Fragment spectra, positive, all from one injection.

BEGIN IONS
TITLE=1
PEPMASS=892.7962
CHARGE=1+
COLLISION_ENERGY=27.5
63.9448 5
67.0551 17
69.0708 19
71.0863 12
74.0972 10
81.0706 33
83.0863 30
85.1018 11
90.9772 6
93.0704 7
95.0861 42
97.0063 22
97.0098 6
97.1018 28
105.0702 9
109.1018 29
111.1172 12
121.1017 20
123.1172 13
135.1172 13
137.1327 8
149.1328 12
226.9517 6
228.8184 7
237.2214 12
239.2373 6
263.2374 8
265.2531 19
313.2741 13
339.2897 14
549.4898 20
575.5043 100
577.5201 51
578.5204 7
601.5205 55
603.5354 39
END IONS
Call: Ion formula probably C55H106NO7+. tR 16.5 min.
Annotated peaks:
603.5354 = C39H71O4+
577.5201 = C37H69O4+
575.5043 = C37H67O4+
549.4898 = C35H65O4+
339.2897 = C21H39O3+
313.2741 = C19H37O3+
265.2531 = C18H33O+
263.2374 = C18H31O+
239.2373 = C16H31O+
237.2214 = C16H29O+
149.1328 = C11H17+
137.1327 = C10H17+
135.1172 = C10H15+
123.1172 = C9H15+
121.1017 = C9H13+
111.1172 = C8H15+
109.1018 = C8H13+
105.0702 = C8H9+
97.1018 = C7H13+
95.0861 = C7H11+
93.0704 = C7H9+
85.1018 = C6H13+
83.0863 = C6H11+
81.0706 = C6H9+
71.0863 = C5H11+
69.0708 = C5H9+
67.0551 = C5H7+

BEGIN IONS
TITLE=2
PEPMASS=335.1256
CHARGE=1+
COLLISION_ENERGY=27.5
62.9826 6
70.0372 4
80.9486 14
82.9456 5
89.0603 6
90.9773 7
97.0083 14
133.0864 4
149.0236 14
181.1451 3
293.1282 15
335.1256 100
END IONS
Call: Composition C19H20NaO4+; not identified further. This ion alone may not settle the call. tR 16.6 min.

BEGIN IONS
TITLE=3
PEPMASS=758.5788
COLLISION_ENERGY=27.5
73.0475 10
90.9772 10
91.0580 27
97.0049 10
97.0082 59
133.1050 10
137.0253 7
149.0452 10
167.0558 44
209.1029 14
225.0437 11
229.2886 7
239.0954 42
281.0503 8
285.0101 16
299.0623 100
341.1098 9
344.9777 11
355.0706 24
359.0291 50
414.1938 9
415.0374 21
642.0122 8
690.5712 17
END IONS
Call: Reads as siloxane background ion. Confidence 0.95. tR 16.5 min.

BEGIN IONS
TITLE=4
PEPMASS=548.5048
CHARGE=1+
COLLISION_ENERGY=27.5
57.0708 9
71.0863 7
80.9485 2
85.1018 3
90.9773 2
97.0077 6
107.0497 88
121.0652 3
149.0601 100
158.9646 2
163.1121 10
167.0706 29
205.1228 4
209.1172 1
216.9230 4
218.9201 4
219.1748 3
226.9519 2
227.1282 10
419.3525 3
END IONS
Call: Likely Irganox 1076, CCCCCCCCCCCCCCCCCCOC(=O)CCc1cc(C(C)(C)C)c(O)c(C(C)(C)C)c1 or a close isomer (C35H62O3, [M+NH4]+). Likely class: Fatty Acyls. Confidence 0.83. tR 16.5 min.
Annotated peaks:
167.0706 = C9H11O3+
163.1121 = C11H15O+
149.0601 = C9H9O2+
107.0497 = C7H7O+
71.0863 = C5H11+
57.0708 = C4H9+
Candidates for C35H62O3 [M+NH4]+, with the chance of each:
Irganox 1076, CCCCCCCCCCCCCCCCCCOC(=O)CCc1cc(C(C)(C)C)c(O)c(C(C)(C)C)c1 (0.83)
something else (0.17)

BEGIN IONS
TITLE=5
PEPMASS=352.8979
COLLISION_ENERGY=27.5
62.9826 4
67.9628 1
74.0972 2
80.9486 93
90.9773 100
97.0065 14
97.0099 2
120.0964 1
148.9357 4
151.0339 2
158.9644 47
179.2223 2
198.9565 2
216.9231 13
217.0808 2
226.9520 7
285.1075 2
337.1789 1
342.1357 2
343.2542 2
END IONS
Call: Reads as inorganic or metal-containing ion. Confidence 0.80. tR 16.5 min.

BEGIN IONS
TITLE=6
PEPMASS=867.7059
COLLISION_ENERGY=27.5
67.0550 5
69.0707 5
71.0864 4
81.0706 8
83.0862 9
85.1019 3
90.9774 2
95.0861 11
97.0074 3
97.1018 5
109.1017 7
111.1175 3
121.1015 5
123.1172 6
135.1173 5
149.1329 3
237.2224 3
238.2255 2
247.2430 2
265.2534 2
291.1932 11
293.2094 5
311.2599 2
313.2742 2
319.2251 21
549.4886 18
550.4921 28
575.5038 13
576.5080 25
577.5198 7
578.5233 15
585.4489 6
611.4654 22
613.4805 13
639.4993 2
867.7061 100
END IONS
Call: Composition C53H96NaO7+; not identified further. Likely class: Glycerolipids. This scan alone may not settle the call. Confidence 0.93. The spectrum may be mixed. tR 16.6 min.
Annotated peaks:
867.7061 = C53H96NaO7+ (precursor)
639.4993 = C39H68NaO5+
613.4805 = C37H66NaO5+
611.4654 = C37H64NaO5+
319.2251 = C18H32NaO3+
313.2742 = C19H37O3+
311.2599 = C19H35O3+
293.2094 = C16H30NaO3+
291.1932 = C16H28NaO3+
265.2534 = C18H33O+
247.2430 = C18H31+
237.2224 = C16H29O+
149.1329 = C11H17+
135.1173 = C10H15+
123.1172 = C9H15+
121.1015 = C9H13+
111.1175 = C8H15+
109.1017 = C8H13+
97.1018 = C7H13+
95.0861 = C7H11+
85.1019 = C6H13+
83.0862 = C6H11+
81.0706 = C6H9+
71.0864 = C5H11+
69.0707 = C5H9+
67.0550 = C5H7+

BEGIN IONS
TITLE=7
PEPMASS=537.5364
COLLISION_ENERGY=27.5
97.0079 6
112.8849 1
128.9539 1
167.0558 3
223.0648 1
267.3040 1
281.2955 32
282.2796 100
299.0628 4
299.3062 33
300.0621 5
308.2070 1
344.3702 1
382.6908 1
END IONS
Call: Likely N-[2-(hexadecanoylamino)ethyl]hexadecanamide, CCCCCCCCCCCCCCCC(=O)NCCNC(=O)CCCCCCCCCCCCCCC or a close isomer (C34H68N2O2, [M+H]+). Likely class: Fatty Acyls. Confidence 0.73. tR 16.6 min.
Annotated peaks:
299.3062 = C18H39N2O+
282.2796 = C18H36NO+
281.2955 = C18H37N2+
Candidates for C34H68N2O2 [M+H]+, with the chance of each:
N-[2-(hexadecanoylamino)ethyl]hexadecanamide, CCCCCCCCCCCCCCCC(=O)NCCNC(=O)CCCCCCCCCCCCCCC (0.73)
2-hexyl-N-[2-(2-hexyldecanoylamino)ethyl]decanamide, CCCCCCCCC(CCCCCC)C(=O)NCCNC(=O)C(CCCCCC)CCCCCCCC (0.04)
something else (0.23)

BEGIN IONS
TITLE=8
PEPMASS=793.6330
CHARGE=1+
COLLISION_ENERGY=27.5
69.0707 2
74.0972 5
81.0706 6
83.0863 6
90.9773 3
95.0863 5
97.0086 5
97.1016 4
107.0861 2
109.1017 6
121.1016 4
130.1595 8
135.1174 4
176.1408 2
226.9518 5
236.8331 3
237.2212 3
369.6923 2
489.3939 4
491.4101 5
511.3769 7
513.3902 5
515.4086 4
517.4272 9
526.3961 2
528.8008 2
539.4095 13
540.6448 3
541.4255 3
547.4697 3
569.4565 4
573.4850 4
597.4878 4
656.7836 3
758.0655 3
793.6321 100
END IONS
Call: C49H86NaO6+; most likely C49H86O6 as [M+Na]+. No structure assigned. Likely class: Glycerolipids. Confidence 0.88. tR 16.5 min.
Annotated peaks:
793.6321 = C49H86NaO6+ (precursor)
547.4697 = C33H64NaO4+
539.4095 = C33H56NaO4+
515.4086 = C31H56NaO4+
511.3769 = C31H52NaO4+
135.1174 = C10H15+
121.1016 = C9H13+
109.1017 = C8H13+
107.0861 = C8H11+
97.1016 = C7H13+
95.0863 = C7H11+
83.0863 = C6H11+
81.0706 = C6H9+
69.0707 = C5H9+

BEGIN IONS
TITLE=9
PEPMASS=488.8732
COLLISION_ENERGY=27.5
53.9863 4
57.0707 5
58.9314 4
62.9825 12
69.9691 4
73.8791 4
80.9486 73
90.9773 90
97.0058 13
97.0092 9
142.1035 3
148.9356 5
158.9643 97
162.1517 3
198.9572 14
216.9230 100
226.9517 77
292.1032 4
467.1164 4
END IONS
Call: Reads as inorganic or metal-containing ion. Confidence 0.80. tR 16.6 min.

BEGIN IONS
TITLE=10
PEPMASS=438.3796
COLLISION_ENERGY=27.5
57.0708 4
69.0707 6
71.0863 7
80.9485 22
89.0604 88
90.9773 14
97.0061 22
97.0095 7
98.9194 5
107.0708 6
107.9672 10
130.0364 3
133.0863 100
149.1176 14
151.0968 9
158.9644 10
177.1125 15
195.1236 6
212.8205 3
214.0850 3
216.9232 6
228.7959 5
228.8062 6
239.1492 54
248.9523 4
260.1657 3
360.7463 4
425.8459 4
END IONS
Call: C23H52NO6+; most likely C23H48O6 as [M+NH4]+. No structure assigned. Likely class: Organooxygen compounds. Confidence 0.90. tR 16.6 min.
Annotated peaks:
239.1492 = C10H23O6+
195.1236 = C8H19O5+
151.0968 = C6H15O4+
149.1176 = C7H17O3+
107.0708 = C4H11O3+
71.0863 = C5H11+
69.0707 = C5H9+
Candidates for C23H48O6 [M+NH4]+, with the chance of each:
2-[2-[2-[2-(2-tridecoxyethoxy)ethoxy]ethoxy]ethoxy]ethanol, CCCCCCCCCCCCCOCCOCCOCCOCCOCCO (0.30)
CCCCCCCCCCCC(C)OCCOCCOCCOCCOCCO (in silico) (0.07)
something else (0.63)

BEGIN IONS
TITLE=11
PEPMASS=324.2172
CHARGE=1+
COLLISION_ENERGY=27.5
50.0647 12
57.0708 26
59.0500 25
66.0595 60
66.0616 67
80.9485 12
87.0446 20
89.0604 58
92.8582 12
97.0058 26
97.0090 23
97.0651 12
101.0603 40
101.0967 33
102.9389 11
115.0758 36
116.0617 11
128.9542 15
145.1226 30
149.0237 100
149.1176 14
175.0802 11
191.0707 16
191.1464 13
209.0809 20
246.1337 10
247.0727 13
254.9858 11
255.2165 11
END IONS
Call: [M+NH4]+ of C18H26O4; a weak lead is Dipentyl phthalate, CCCCCOC(=O)c1ccccc1C(=O)OCCCCC or something close to it. Confidence 0.55. tR 16.5 min.
Annotated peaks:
209.0809 = C11H13O4+
149.1176 = C7H17O3+
149.0237 = C8H5O3+
145.1226 = C8H17O2+
116.0617 = C9H8+•
115.0758 = C6H11O2+
101.0967 = C6H13O+
101.0603 = C5H9O2+
97.0651 = C6H9O+
87.0446 = C4H7O2+
59.0500 = C3H7O+
57.0708 = C4H9+

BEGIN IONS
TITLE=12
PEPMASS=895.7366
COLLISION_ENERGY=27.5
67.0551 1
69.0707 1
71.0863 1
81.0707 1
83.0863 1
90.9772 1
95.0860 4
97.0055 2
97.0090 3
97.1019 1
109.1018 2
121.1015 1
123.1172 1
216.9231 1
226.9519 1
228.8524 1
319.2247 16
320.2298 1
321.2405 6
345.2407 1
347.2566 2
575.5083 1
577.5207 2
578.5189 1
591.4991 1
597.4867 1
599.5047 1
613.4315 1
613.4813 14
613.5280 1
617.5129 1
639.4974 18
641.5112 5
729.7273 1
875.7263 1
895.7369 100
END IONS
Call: Ion formula probably C55H100NaO7+. tR 16.5 min.
Annotated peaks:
895.7369 = C55H100NaO7+ (precursor)
639.4974 = C39H68NaO5+
617.5129 = C37H70NaO5+
613.4813 = C37H66NaO5+
597.4867 = C37H66NaO4+
575.5083 = C37H67O4+
347.2566 = C20H36NaO3+
345.2407 = C20H34NaO3+
321.2405 = C18H34NaO3+
319.2247 = C18H32NaO3+
123.1172 = C9H15+
121.1015 = C9H13+
109.1018 = C8H13+
97.1019 = C7H13+
95.0860 = C7H11+
83.0863 = C6H11+
81.0707 = C6H9+
71.0863 = C5H11+
69.0707 = C5H9+
67.0551 = C5H7+

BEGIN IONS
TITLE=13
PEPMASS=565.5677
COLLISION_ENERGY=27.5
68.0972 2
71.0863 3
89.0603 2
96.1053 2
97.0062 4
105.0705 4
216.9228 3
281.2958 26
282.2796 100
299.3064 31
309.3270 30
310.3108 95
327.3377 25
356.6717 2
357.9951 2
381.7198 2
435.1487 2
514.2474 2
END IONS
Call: Likely N-[2-(hexadecanoylamino)ethyl]octadecanamide, CCCCCCCCCCCCCCCCCC(=O)NCCNC(=O)CCCCCCCCCCCCCCC or a close isomer (C36H72N2O2, [M+H]+). Likely class: Fatty Acyls. Confidence 0.73. tR 16.6 min.
Annotated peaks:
327.3377 = C20H43N2O+
310.3108 = C20H40NO+
309.3270 = C20H41N2+
299.3064 = C18H39N2O+
282.2796 = C18H36NO+
281.2958 = C18H37N2+
Candidates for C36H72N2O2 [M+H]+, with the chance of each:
N-[2-(hexadecanoylamino)ethyl]octadecanamide, CCCCCCCCCCCCCCCCCC(=O)NCCNC(=O)CCCCCCCCCCCCCCC (0.73)
something else (0.27)

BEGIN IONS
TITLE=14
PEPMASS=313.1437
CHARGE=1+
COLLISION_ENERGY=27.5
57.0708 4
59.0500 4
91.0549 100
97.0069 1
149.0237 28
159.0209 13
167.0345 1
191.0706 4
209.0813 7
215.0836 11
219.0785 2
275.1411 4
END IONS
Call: Likely Benzyl butyl phthalate, CCCCOC(=O)c1ccccc1C(=O)OCc1ccccc1 or a close isomer (C19H20O4, [M+H]+). Likely class: Benzene and substituted derivatives. Confidence 0.83. tR 16.5 min.
Annotated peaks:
209.0813 = C11H13O4+
191.0706 = C11H11O3+
149.0237 = C8H5O3+
91.0549 = C7H7+
59.0500 = C3H7O+
Candidates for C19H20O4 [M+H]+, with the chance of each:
Benzyl butyl phthalate, CCCCOC(=O)c1ccccc1C(=O)OCc1ccccc1 (0.83)
something else (0.17)

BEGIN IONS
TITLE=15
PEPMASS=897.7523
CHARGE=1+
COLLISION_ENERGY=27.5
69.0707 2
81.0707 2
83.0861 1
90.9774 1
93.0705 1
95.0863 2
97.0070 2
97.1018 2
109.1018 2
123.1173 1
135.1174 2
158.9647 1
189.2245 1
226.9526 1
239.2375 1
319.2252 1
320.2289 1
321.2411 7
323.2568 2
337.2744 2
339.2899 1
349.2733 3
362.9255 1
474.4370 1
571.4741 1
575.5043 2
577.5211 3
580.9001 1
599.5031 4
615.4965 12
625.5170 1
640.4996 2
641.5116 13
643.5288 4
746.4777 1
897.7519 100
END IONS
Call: Ion formula probably C55H102NaO7+. tR 16.5 min.
Annotated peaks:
897.7519 = C55H102NaO7+ (precursor)
643.5288 = C39H72NaO5+
641.5116 = C39H70NaO5+
625.5170 = C39H70NaO4+
615.4965 = C37H68NaO5+
599.5031 = C37H68NaO4+
349.2733 = C20H38NaO3+
323.2568 = C18H36NaO3+
321.2411 = C18H34NaO3+
319.2252 = C18H32NaO3+
239.2375 = C16H31O+
135.1174 = C10H15+
123.1173 = C9H15+
109.1018 = C8H13+
97.1018 = C7H13+
95.0863 = C7H11+
93.0705 = C7H9+
83.0861 = C6H11+
81.0707 = C6H9+
69.0707 = C5H9+

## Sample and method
Species: Homo sapiens
Instrument: Thermo Q Exactive Orbitrap
Preparation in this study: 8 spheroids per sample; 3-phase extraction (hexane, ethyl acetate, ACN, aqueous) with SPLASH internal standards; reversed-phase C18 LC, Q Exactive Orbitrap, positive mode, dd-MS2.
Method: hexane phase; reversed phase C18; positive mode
Extract: hexane phase
Strain: TERT-hWA
Treatment: adipogenic differentiation cocktail
Material: Adipocyte spheroids
Time: day 12
Data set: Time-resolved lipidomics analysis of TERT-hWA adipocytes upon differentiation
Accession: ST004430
